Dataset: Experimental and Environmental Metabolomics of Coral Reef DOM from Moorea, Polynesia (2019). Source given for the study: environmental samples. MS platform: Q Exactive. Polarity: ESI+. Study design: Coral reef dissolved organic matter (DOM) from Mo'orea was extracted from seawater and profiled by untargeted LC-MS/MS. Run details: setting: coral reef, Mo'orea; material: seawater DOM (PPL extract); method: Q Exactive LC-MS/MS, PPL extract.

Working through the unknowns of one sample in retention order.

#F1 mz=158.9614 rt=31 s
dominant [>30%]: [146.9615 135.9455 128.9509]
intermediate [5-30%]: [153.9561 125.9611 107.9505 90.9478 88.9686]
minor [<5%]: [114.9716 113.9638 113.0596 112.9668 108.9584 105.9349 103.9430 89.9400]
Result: Reads as inorganic or metal-containing ion.

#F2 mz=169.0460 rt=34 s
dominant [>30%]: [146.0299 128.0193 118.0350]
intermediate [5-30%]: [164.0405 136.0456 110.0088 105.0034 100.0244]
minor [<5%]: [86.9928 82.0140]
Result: Reads as magnesium adduct ion (MgC5H9N2O3+).

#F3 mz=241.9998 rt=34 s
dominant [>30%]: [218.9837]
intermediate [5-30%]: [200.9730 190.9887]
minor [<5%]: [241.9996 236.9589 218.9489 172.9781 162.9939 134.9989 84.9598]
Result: Reads as inorganic or metal-containing ion.

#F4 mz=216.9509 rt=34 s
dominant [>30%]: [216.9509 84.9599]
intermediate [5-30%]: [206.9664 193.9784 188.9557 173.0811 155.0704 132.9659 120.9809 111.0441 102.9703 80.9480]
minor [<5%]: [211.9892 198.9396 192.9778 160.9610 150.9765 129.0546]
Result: Reads as inorganic or metal-containing ion.

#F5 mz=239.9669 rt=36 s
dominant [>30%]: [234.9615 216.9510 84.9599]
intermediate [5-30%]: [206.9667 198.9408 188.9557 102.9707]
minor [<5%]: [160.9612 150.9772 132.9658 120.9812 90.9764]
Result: Reads as inorganic or metal-containing ion.

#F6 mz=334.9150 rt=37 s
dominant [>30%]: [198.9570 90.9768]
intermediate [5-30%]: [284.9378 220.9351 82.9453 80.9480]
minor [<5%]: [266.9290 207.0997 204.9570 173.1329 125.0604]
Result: Reads as inorganic or metal-containing ion.

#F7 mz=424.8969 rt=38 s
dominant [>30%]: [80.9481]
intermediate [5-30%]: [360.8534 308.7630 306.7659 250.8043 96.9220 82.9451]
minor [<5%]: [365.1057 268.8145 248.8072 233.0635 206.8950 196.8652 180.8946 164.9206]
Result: Reads as inorganic or metal-containing ion.

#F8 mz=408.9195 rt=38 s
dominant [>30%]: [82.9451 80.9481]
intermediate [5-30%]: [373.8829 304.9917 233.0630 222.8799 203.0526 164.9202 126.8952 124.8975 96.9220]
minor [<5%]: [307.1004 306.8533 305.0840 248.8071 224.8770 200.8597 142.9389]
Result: Reads as inorganic or metal-containing ion.

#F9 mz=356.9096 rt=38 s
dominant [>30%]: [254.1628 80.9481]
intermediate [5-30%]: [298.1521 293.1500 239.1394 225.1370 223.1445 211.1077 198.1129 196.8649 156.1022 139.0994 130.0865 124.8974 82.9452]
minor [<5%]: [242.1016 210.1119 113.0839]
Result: Reads as inorganic or metal-containing ion. A better scan would help confirm this.

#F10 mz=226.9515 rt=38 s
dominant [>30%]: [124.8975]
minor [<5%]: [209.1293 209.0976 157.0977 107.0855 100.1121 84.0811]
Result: Reads as salt cluster ion (C3H3O6Na4+). A better scan would help confirm this.

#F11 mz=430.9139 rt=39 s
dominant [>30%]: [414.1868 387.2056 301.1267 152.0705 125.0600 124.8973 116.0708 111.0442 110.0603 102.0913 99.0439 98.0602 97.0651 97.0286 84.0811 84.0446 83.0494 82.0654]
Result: Reads as inorganic or metal-containing ion. A better scan would help confirm this.

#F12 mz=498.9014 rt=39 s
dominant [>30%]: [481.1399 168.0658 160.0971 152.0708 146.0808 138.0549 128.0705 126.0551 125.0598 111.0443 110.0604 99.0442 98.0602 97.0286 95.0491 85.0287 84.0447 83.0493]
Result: Reads as inorganic or metal-containing ion. A better scan would help confirm this.

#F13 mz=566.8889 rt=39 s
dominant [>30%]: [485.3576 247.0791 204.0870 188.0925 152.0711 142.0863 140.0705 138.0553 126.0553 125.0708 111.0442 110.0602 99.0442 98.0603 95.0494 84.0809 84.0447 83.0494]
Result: Reads as inorganic or metal-containing ion. A better scan would help confirm this.

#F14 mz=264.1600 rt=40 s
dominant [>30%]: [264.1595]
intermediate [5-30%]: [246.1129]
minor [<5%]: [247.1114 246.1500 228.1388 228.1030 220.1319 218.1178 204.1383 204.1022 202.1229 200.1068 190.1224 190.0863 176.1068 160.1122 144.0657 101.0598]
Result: The ion is C15H22NO3+.
Annotated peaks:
264.1595: C15H22NO3+ (precursor)
246.1500: C15H20NO2+ (loss of H2O)
228.1388: C15H18NO+ (loss of 2 H2O)
218.1178: C13H16NO2+ (loss of C2H6O)
204.1383: C13H18NO+ (loss of C2H4O2)
204.1022: C12H14NO2+ (loss of C3H8O)
202.1229: C13H16NO+ (loss of C2H6O2)
200.1068: C13H14NO+ (loss of C2H8O2)
190.1224: C12H16NO+ (loss of C3H6O2)
190.0863: C11H12NO2+ (loss of C4H10O)
176.1068: C11H14NO+ (loss of C4H8O2)
160.1122: C11H14N+
144.0657: C6H10NO3+
101.0598: C5H9O2+

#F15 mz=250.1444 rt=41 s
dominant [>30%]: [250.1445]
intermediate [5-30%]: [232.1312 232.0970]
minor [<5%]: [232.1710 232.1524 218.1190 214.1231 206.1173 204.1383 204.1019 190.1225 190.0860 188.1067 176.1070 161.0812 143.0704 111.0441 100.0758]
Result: The ion is C14H20NO3+.
Annotated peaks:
250.1445: C14H20NO3+ (precursor)
214.1231: C14H16NO+ (loss of 2 H2O)
206.1173: C12H16NO2+ (loss of C2H4O)
204.1383: C13H18NO+ (loss of CH2O2)
204.1019: C12H14NO2+ (loss of C2H6O)
190.1225: C12H16NO+ (loss of C2H4O2)
190.0860: C11H12NO2+ (loss of C3H8O)
188.1067: C12H14NO+ (loss of C2H6O2)
176.1070: C11H14NO+ (loss of C3H6O2)
143.0704: C7H11O3+
111.0441: C6H7O2+
100.0758: C5H10NO+
